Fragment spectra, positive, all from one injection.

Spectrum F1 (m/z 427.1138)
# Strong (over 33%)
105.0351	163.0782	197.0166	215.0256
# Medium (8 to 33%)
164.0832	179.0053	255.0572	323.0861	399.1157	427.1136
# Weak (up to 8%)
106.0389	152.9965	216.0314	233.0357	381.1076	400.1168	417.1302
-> Losses from the precursor: CO to 399.1157. Ranked ion formulas (unconfirmed): C25H19N2O3S+ (score 0.09, explains 89%). tR 6.7 min.

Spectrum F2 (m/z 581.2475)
# Strong (over 33%)
508.2166 [C32H30NO5+ loss of CH3N3O]	509.2205	581.2474 [C33H33N4O6+ (precursor)]
# Medium (8 to 33%)
225.1051 [C14H13N2O+]	253.1361 [C16H17N2O+]	267.1158	285.1266	286.1320	297.1273	299.1420	434.1818	435.1870	449.2028 [C28H25N4O2+]	450.2063	493.1969	495.2076 [C29H27N4O4+ loss of C4H6O2]	510.2255	522.2323	566.2273	567.2289	568.2358
# Weak (up to 8%)
251.1217 [C9H19N2O6+]	385.1456	386.1528	463.2228	507.2085 [C30H27N4O4+ loss of C3H6O2]	523.2371 [C31H31N4O4+ loss of C2H2O2]	537.2535 [C32H33N4O4+ loss of CO2]
-> Likely formula C33H32N4O6 ([M+H]+, ion C33H33N4O6+). Confidence 0.78. tR 5.8 min.

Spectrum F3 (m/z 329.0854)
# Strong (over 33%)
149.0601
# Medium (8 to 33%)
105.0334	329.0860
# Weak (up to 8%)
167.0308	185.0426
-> Ranked ion formulas (unconfirmed): C12H18NaO9+ (score 0.47, explains 100%). tR 0.3 min.

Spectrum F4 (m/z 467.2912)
# Strong (over 33%)
264.1750	292.2417 [C17H30N3O+]	320.2350 [C18H30N3O2+]	421.2855 [C22H37N4O4+ loss of CH2O2]	449.2813 [C23H37N4O5+ loss of H2O]
# Medium (8 to 33%)
155.0679 [C3H11N2O5+]	156.0135	186.1169	221.1686	236.1784 [C13H22N3O+]	251.1791 [C19H23+]	261.1126 [C15H17O4+]	264.2448 [C16H30N3+]	265.1821 [C16H25O3+]	293.2463	321.2401	336.1976 [C22H26NO2+]	405.2964	422.2898	450.2842
# Weak (up to 8%)
97.0401 [C4H5N2O+]	149.0626	207.1497 [C12H19N2O+]	209.1710	215.0210	285.0669	308.2036	324.2004
-> Tentative composition C23H39N4O6+. Confidence 0.56. tR 4.5 min.

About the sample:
Source: Homo sapiens
MS platform: maXis
Preparation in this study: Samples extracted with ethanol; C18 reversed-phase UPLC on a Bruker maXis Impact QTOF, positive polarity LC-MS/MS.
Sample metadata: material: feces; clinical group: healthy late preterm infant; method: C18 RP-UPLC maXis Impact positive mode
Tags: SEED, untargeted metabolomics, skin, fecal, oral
